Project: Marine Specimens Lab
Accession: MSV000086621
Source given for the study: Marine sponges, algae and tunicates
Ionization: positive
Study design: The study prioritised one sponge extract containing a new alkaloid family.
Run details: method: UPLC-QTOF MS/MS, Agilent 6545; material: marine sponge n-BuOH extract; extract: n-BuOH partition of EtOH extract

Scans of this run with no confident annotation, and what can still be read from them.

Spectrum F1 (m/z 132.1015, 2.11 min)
productMz 58.066; height 100; id C3H8N+ loss of C3H6O2
productMz 59.069; height 12
productMz 51.023; height 12; id C4H3+ loss of C2H11NO2
productMz 65.039; height 6; id C5H5+ loss of CH9NO2
productMz 79.054; height 5; id C6H7+ loss of 2 H2O + NH3
productMz 77.041; height 5
productMz 78.043; height 4
productMz 74.920; height 4
productMz 56.048; height 3
productMz 54.984; height 3
productMz 90.047; height 3
productMz 88.020; height 2
Identity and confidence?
The ion is C6H14NO2+. This scan alone may not settle the call.
Chance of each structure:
  Alanine betaine, CC(C(=O)[O-])[N+](C)(C)C as [M+H]+ 30%
  (2-methoxy-2-oxoethyl)-trimethylazanium, COC(=O)C[N+](C)(C)C as [M]+ 6%
  Beta-alanine betaine, C[N+](C)(C)CCC(=O)[O-] as [M+H]+ 4%
  (3-hydroxy-2-oxopropyl)-trimethylazanium, C[N+](C)(C)CC(=O)CO as [M]+ 3%
  other 57%

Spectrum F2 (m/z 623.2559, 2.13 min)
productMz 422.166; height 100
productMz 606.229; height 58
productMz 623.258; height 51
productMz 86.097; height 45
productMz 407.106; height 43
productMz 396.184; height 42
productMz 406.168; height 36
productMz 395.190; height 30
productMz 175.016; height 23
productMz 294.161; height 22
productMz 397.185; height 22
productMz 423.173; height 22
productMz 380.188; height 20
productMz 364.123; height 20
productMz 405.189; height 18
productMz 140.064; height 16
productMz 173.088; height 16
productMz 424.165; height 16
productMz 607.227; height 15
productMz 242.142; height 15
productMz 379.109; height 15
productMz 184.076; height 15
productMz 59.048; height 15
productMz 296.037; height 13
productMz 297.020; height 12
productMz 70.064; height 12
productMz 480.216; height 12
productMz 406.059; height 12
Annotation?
Candidate ion formulas, none certain: C31H40N2NaO10+ (score 0.13, explains 96%). Losses from the precursor: NH3 to 606.229. By mass alone: 86.097 C5H12N+, 70.064 C4H8N+.

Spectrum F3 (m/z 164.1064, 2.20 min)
productMz 77.039; height 100; id C6H5+ loss of C4H9NO
productMz 106.066; height 61; id C7H8N+ loss of C3H6O
productMz 107.074; height 54
productMz 107.049; height 38; id C7H7O+ loss of C3H7N
productMz 79.056; height 33
productMz 55.054; height 31; id C4H7+
productMz 148.074; height 29; id C9H10NO+ loss of CH4
productMz 56.048; height 23
productMz 93.056; height 22
productMz 69.034; height 21; id C4H5O+ loss of C6H9N
productMz 120.082; height 18
productMz 132.958; height 16
productMz 121.087; height 16
productMz 108.053; height 15
productMz 94.065; height 14; id C6H8N+ loss of C4H6O
productMz 53.038; height 12; id C4H5+
productMz 66.041; height 12
productMz 80.056; height 10
productMz 57.057; height 10
productMz 51.020; height 8
productMz 92.047; height 8
productMz 58.067; height 6
productMz 92.061; height 6
productMz 122.095; height 6; id C8H12N+ loss of C2H2O
productMz 120.061; height 6
productMz 52.030; height 5
productMz 149.084; height 4
Best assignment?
Likely formula C10H13NO ([M+H]+, ion C10H14NO+).

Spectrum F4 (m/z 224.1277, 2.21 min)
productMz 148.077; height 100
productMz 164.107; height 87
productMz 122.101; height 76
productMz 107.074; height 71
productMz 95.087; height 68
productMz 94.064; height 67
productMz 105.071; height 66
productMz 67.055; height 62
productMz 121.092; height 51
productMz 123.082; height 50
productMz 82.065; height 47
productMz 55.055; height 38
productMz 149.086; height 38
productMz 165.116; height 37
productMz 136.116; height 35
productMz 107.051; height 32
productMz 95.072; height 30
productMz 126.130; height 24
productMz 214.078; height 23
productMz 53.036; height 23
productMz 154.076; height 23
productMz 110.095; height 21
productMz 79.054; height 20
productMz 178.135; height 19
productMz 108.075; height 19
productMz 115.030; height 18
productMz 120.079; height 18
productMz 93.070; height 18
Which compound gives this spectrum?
Tentative composition C12H18NO3+. Some main peaks are unassigned, so the spectrum may be mixed.

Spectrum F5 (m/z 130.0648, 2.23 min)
productMz 58.065; height 100
productMz 77.038; height 78; id C6H5+ loss of C3H3N
productMz 51.022; height 55; id C4H3+ loss of C5H5N
productMz 60.076; height 11
productMz 103.051; height 7
productMz 102.048; height 7
productMz 59.071; height 7
productMz 101.036; height 5
productMz 78.040; height 4
productMz 67.041; height 3
productMz 55.934; height 3
productMz 52.024; height 3
Which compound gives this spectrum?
The ion is C9H8N+.

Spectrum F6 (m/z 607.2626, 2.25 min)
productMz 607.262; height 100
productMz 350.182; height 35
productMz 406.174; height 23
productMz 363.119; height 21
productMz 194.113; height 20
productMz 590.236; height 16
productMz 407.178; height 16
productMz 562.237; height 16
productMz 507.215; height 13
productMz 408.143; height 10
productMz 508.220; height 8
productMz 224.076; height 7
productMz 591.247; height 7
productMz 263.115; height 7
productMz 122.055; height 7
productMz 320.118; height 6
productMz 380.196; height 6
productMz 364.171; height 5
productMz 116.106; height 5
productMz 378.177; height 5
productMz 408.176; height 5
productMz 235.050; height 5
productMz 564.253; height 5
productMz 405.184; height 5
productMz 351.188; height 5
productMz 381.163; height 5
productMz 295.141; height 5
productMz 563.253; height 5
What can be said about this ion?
Candidate ion formulas, none certain: C25H43N4O11S+ (score 0.12, explains 100%). Losses from the precursor: NH3 to 590.236.

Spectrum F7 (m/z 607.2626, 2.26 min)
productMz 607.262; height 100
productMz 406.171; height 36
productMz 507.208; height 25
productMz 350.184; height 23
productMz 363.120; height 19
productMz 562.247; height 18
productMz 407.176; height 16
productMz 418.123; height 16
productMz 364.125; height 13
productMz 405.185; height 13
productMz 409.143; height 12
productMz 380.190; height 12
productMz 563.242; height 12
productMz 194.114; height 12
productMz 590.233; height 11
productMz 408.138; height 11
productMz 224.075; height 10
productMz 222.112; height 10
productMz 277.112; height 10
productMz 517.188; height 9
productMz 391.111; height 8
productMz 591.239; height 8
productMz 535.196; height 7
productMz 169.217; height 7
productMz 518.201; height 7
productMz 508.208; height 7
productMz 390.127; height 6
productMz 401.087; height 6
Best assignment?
Candidate ion formulas, none certain: C33H39N2O9+ (score 0.17, explains 95%).

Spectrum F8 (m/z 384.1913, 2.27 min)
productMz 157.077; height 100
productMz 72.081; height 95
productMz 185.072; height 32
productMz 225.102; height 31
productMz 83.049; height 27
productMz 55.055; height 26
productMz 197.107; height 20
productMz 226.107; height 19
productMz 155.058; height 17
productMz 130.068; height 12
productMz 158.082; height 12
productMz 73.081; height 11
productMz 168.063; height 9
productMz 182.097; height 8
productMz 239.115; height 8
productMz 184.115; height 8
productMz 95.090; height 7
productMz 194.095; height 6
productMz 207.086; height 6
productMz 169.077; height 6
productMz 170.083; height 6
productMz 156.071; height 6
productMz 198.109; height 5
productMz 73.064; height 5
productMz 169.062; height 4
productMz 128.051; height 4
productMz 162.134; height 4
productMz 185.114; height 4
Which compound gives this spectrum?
By mass alone: 72.081 C4H10N+, 55.055 C4H7+.

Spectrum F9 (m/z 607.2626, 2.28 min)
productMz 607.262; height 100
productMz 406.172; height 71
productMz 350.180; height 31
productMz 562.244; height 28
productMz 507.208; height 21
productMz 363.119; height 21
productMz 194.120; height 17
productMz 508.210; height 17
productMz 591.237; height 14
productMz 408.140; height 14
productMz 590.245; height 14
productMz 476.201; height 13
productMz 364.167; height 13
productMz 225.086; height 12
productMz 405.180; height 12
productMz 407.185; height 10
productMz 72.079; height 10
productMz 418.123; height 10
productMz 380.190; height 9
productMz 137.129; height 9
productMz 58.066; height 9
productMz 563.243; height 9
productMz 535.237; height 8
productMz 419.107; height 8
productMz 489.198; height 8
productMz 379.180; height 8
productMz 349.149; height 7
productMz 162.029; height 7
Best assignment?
Losses from the precursor: CH3NO to 562.244. By mass alone: 72.079 C4H10N+, 58.066 C3H8N+.

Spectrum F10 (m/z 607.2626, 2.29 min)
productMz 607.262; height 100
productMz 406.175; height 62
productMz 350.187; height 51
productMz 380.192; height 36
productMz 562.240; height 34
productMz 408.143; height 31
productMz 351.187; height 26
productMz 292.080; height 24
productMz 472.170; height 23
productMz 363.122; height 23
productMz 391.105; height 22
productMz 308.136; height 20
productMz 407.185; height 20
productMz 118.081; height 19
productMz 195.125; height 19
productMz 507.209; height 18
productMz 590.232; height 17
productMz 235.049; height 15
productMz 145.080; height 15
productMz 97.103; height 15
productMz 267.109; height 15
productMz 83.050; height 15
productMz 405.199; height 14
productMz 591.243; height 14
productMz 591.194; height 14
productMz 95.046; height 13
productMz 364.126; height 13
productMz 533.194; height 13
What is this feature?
Losses from the precursor: CH3NO to 562.240. By mass alone: 83.050 C5H7O+.

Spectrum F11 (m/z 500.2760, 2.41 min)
productMz 93.070; height 100; id C7H9+
productMz 57.034; height 98; id C3H5O+
productMz 67.056; height 87
productMz 81.072; height 74
productMz 119.086; height 67; id C9H11+
productMz 91.054; height 62; id C7H7+
productMz 105.068; height 57
productMz 79.054; height 55; id C6H7+
productMz 145.100; height 52; id C11H13+
productMz 132.090; height 50
productMz 117.069; height 48; id C9H9+
productMz 57.070; height 45; id C4H9+
productMz 131.087; height 44
productMz 133.100; height 41; id C10H13+
productMz 55.017; height 40; id C3H3O+
productMz 107.085; height 35; id C8H11+
productMz 95.084; height 34; id C7H11+
productMz 169.099; height 30
productMz 129.055; height 29; id C6H9O3+
productMz 55.055; height 27; id C4H7+
productMz 129.067; height 27
productMz 155.080; height 26
productMz 149.131; height 24; id C11H17+
productMz 118.071; height 23
productMz 211.026; height 23
productMz 159.114; height 19
productMz 86.096; height 18; id C5H12N+
productMz 183.115; height 18; id C7H20O3P+
What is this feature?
Tentative composition C25H43NO7P+.

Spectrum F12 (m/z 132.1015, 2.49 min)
productMz 58.066; height 100; id C3H8N+ loss of C3H6O2
productMz 59.073; height 17
productMz 53.012; height 12
productMz 90.043; height 7
productMz 65.038; height 6; id C5H5+ loss of CH9NO2
productMz 76.933; height 5
productMz 77.037; height 4
productMz 56.947; height 4
productMz 55.932; height 3
productMz 78.042; height 3
productMz 73.029; height 3
productMz 64.930; height 3
productMz 55.019; height 2
Annotation?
The ion is C6H14NO2+. This scan alone may not settle the call.
Chance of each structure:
  Alanine betaine, CC(C(=O)[O-])[N+](C)(C)C as [M+H]+ 30%
  (2-methoxy-2-oxoethyl)-trimethylazanium, COC(=O)C[N+](C)(C)C as [M]+ 6%
  Beta-alanine betaine, C[N+](C)(C)CCC(=O)[O-] as [M+H]+ 4%
  (3-hydroxy-2-oxopropyl)-trimethylazanium, C[N+](C)(C)CC(=O)CO as [M]+ 3%
  other 57%

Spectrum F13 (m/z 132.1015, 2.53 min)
productMz 58.064; height 100; id C3H8N+ loss of C3H6O2
productMz 59.071; height 28
productMz 89.037; height 12
productMz 51.024; height 8; id C4H3+ loss of C2H11NO2
productMz 100.933; height 4
productMz 56.938; height 3
productMz 65.042; height 3
productMz 107.069; height 3
Which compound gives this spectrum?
The ion is C6H14NO2+. This scan alone may not settle the call.
Chance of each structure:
  Alanine betaine, CC(C(=O)[O-])[N+](C)(C)C as [M+H]+ 30%
  (2-methoxy-2-oxoethyl)-trimethylazanium, COC(=O)C[N+](C)(C)C as [M]+ 6%
  Beta-alanine betaine, C[N+](C)(C)CCC(=O)[O-] as [M+H]+ 4%
  (3-hydroxy-2-oxopropyl)-trimethylazanium, C[N+](C)(C)CC(=O)CO as [M]+ 3%
  other 57%

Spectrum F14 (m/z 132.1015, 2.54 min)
productMz 58.065; height 100; id C3H8N+ loss of C3H6O2
productMz 59.074; height 12
productMz 65.038; height 10; id C5H5+ loss of CH9NO2
productMz 77.040; height 9
productMz 89.944; height 6
productMz 51.021; height 5
productMz 78.048; height 4
productMz 100.941; height 3
productMz 59.061; height 3
productMz 53.938; height 2
Which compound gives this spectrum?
Likely formula C6H13NO2 ([M+H]+, ion C6H14NO2+).
Chance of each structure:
  Alanine betaine, CC(C(=O)[O-])[N+](C)(C)C as [M+H]+ 33%
  (2-methoxy-2-oxoethyl)-trimethylazanium, COC(=O)C[N+](C)(C)C as [M]+ 7%
  Beta-alanine betaine, C[N+](C)(C)CCC(=O)[O-] as [M+H]+ 4%
  (3-hydroxy-2-oxopropyl)-trimethylazanium, C[N+](C)(C)CC(=O)CO as [M]+ 4%
  other 52%

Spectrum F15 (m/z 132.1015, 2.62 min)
productMz 58.065; height 100; id C3H8N+ loss of C3H6O2
productMz 77.039; height 20
productMz 59.071; height 10
productMz 115.052; height 5
productMz 51.023; height 4; id C4H3+ loss of C2H11NO2
productMz 56.050; height 2
productMz 55.938; height 2
productMz 91.055; height 2
Identity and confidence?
Likely formula C6H13NO2 ([M+H]+, ion C6H14NO2+). This scan alone may not settle the call.

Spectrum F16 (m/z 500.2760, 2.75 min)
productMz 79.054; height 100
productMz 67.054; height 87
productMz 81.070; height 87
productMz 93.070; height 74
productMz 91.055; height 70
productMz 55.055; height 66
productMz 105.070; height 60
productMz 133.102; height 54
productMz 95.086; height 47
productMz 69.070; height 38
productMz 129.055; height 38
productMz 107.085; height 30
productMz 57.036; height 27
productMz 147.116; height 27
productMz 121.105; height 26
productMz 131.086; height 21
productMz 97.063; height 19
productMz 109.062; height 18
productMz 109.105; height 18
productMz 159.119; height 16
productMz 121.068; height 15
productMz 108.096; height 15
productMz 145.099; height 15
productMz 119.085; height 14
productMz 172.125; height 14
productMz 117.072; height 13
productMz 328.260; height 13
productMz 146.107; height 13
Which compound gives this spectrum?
Candidate ion formulas, none certain: C32H38NO4+ (score 0.30, explains 82%). By mass alone: 133.102 C10H13+, 131.086 C10H11+, 105.070 C8H9+, 95.086 C7H11+, 93.070 C7H9+, 81.070 C6H9+, 79.054 C6H7+, 69.070 C5H9+, 67.054 C5H7+, 55.055 C4H7+.

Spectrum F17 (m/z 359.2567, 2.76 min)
productMz 67.056; height 100
productMz 55.054; height 69; id C4H7+
productMz 91.055; height 61; id C7H7+
productMz 57.035; height 54
productMz 79.055; height 48; id C6H7+
productMz 69.071; height 40; id C5H9+
productMz 93.070; height 32; id C7H9+
productMz 94.072; height 27
productMz 55.018; height 26; id C3H3O+
productMz 81.073; height 24
productMz 77.039; height 23; id C6H5+
productMz 95.085; height 19; id C7H11+
productMz 105.070; height 18; id C8H9+
productMz 107.083; height 17
productMz 92.056; height 16
productMz 117.068; height 15; id C9H9+
productMz 131.084; height 14; id C10H11+
productMz 81.031; height 12
productMz 184.069; height 11
productMz 119.083; height 11
productMz 145.097; height 8
productMz 170.101; height 8
productMz 53.037; height 7; id C4H5+
productMz 80.057; height 7
productMz 106.071; height 6
productMz 125.972; height 5
productMz 84.078; height 4
productMz 68.057; height 4
What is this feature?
The ion is C23H35O3+.

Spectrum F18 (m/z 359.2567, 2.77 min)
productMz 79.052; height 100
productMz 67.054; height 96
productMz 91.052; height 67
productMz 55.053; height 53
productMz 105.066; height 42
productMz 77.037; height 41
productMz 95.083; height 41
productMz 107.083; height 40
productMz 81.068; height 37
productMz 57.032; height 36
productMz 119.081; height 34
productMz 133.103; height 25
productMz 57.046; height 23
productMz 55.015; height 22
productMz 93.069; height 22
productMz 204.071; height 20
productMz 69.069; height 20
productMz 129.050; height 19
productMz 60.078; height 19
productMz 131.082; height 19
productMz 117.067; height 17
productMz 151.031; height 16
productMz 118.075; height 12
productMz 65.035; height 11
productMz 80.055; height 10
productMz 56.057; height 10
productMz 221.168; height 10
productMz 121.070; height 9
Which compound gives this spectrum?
By mass alone: 69.069 C5H9+, 57.032 C3H5O+, 55.053 C4H7+.

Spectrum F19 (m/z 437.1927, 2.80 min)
productMz 131.086; height 100; id C10H11+
productMz 81.037; height 57
productMz 241.119; height 47; id C14H18NaO2+
productMz 437.191; height 35; id C24H30NaO6+ (precursor)
productMz 81.052; height 35
productMz 204.061; height 33
productMz 303.262; height 32
productMz 164.115; height 25
productMz 272.929; height 20
productMz 223.075; height 18; id C15H11O2+
What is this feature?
[M+Na]+ of C24H30O6; best candidate, uncertain: Eplerenone, COC(=O)C1CC2=CC(=O)CCC2(C)C23OC2CC2(C)C(CCC24CCC(=O)O4)C13. This scan alone may not settle the call.
Chance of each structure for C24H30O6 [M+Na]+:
  Eplerenone, COC(=O)C1CC2=CC(=O)CCC2(C)C23OC2CC2(C)C(CCC24CCC(=O)O4)C13 53%
  other 47%
